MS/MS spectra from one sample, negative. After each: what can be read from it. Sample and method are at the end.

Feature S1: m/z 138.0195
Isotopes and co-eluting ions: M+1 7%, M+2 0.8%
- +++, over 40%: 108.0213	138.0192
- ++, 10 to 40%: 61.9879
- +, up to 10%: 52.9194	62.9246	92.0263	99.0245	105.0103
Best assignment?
Composition C6H4NO3-; not identified further. Retention time: 165 s. Collision energy 35.

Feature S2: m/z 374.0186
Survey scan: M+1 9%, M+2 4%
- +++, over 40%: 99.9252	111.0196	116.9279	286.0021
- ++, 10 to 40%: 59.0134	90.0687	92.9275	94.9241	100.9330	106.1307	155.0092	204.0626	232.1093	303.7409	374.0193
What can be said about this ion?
Likely inorganic or metal-containing ion. A better scan would help confirm this. Estimated probability 0.78. Retention time: 166 s. Collision energy 35.

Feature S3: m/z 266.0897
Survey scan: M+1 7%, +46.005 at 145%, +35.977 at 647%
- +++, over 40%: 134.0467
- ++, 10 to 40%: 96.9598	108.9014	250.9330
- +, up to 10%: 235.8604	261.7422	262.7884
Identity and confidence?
[M-H]- of C10H13N5O4; a weak lead is Adenosine, Nc1ncnc2c1ncn2C1OC(CO)C(O)C1O or something close to it. Estimated probability 0.65. Retention time: 166 s. Collision energy 35.
Possible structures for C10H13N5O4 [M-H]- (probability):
  Adenosine, Nc1ncnc2c1ncn2C1OC(CO)C(O)C1O: 0.29
  2-(hydroxymethyl)-5-(2-imino-1H-purin-9-yl)oxolane-3,4-diol, N=c1nc2c(c[nH]1)ncn2C1OC(CO)C(O)C1O: 0.04
  something else: 0.67
Peak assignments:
  134.0467: C5H4N5-

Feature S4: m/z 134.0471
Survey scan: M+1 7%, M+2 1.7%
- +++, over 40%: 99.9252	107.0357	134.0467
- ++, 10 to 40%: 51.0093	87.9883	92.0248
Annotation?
Composition C5H4N5-; not identified further. Possibly formed in the source. Retention time: 166 s. Collision energy 35.

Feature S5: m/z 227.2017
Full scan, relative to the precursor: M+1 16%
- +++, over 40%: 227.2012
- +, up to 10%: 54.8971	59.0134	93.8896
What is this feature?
Ion C14H27O2-, likely [M-H]- of C14H28O2; structure open. Estimated probability 0.81. Retention time: 167 s. Collision energy 35.
Possible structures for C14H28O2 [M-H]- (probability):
  Dodecyl acetate, CCCCCCCCCCCCOC(C)=O: 0.25
  something else: 0.75
Peak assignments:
  227.2012: C14H27O2- (precursor)
  59.0134: C2H3O2-

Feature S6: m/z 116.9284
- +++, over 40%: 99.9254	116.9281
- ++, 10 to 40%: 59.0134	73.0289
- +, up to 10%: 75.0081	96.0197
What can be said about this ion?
Formula: undetermined. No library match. Retention time: 167 s. Collision energy 35.

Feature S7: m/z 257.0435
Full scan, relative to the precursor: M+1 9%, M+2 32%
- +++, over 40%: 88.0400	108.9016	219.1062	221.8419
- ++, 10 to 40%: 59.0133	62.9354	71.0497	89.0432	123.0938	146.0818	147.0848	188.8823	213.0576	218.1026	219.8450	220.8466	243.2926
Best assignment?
Likely inorganic or metal-containing ion. Estimated probability 0.80. Retention time: 167 s. Collision energy 35.

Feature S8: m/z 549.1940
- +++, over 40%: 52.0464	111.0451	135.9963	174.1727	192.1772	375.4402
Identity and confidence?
Composition C22H33N2O14-; not identified further. Another ion of the same compound would help confirm this. Some main peaks are unassigned, so the spectrum may be mixed. Retention time: 168 s. Collision energy 35.

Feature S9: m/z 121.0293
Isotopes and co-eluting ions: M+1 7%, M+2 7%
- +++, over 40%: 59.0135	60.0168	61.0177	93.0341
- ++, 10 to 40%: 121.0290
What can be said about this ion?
Ion C7H5O2-, likely [M-H]- of C7H6O2; structure open. Retention time: 168 s. Collision energy 35.

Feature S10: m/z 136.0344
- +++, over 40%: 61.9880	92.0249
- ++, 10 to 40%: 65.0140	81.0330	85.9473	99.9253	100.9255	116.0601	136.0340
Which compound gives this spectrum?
Composition C5H3N4O-; not identified further. The selected precursor is its M+1 isotope peak. The spectrum may be mixed. Retention time: 168 s. Collision energy 35.

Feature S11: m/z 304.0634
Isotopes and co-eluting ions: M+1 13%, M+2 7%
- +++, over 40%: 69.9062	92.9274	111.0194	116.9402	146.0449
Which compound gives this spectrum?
Ion formula probably C10H13ClN5O4-. The selected precursor is its M+2 isotope peak. Retention time: 169 s. Collision energy 35.

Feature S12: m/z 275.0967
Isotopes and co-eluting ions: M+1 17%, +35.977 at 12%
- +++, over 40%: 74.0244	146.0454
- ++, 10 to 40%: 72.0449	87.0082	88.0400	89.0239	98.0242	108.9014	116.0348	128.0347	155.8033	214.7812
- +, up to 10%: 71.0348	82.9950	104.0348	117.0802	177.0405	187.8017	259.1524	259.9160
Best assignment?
Ion C11H16NO7-, likely [M-H]- of C11H17NO7; structure open. The selected precursor is its M+1 isotope peak. Estimated probability 0.92. Retention time: 170 s. Collision energy 35.

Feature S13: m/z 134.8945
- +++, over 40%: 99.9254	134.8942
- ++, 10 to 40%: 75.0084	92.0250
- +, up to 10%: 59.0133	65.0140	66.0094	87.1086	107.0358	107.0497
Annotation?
Formula: undetermined. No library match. Retention time: 170 s. Collision energy 35.

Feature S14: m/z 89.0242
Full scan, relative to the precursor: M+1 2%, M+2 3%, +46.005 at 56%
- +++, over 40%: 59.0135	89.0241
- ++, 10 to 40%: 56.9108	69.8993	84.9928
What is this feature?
Ion formula probably C3H5O3-. Another ion of the same compound would help confirm this. Estimated probability 0.55. Retention time: 171 s. Collision energy 35.
Peak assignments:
  89.0241: C3H5O3- (precursor)
  59.0135: C2H3O2- (loss of CH2O)

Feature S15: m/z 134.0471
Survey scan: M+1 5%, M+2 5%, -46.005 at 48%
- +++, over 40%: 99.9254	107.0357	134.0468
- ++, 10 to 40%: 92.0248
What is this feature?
Ion formula probably C5H4N5-. Estimated probability 0.89. Retention time: 171 s. Collision energy 35.
Peak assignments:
  134.0468: C5H4N5- (precursor)
  107.0357: C4H3N4- (loss of HCN)
  92.0248: C4H2N3- (loss of CH2N2)

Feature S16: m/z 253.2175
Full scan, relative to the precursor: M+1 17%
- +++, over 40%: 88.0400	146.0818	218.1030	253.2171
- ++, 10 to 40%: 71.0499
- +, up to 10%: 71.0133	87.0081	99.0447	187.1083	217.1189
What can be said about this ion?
Composition C16H29O2-; not identified further. Some main peaks are unassigned, so the spectrum may be mixed. Retention time: 171 s. Collision energy 35.

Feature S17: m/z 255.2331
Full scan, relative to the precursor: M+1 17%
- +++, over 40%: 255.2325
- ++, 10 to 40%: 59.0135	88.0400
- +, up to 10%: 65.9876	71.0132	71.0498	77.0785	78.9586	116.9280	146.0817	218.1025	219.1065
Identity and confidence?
Ion C16H31O2-, likely [M-H]- of C16H32O2; structure open. Retention time: 172 s. Collision energy 35.

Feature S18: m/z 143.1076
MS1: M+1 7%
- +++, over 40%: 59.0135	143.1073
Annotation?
Ion C8H15O2-, likely [M-H]- of C8H16O2; structure open. Estimated probability 0.81. Retention time: 174 s. Collision energy 35.
Possible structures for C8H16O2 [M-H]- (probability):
  Hexyl acetate, CCCCCCOC(C)=O: 0.25
  something else: 0.75
Peak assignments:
  143.1073: C8H15O2- (precursor)
  59.0135: C2H3O2- (loss of C6H12)

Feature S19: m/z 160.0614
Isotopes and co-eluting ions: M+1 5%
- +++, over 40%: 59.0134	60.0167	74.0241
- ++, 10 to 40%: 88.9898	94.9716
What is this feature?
Ion C6H10NO4-, likely [M-H]- of C6H11NO4; structure open. Estimated probability 0.84. Retention time: 174 s. Collision energy 35.
Possible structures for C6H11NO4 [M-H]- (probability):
  O-Acetyl-L-homoserine, CC(=O)OCCC(N)C(=O)O: 0.18
  N-acetyl-threonine, CC(=O)NC(C(=O)O)C(C)O: 0.07
  3,4-dihydroxy-5-(hydroxymethyl)piperidin-2-one, O=C1NCC(CO)C(O)C1O: 0.04
  something else: 0.71
Peak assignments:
  74.0241: C2H4NO2- (loss of C4H6O2)
  59.0134: C2H3O2-

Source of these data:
Sample origin: Vibrio cholerae
Mass spectrometer: Thermo Fusion Orbitrap
Study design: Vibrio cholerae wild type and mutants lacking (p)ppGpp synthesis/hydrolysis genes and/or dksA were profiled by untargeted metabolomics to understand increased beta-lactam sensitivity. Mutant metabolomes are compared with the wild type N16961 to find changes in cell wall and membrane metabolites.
Strain: N16961 background
Method: hilic neg
Genotype: wild type
Material: bacterial cells
Dataset: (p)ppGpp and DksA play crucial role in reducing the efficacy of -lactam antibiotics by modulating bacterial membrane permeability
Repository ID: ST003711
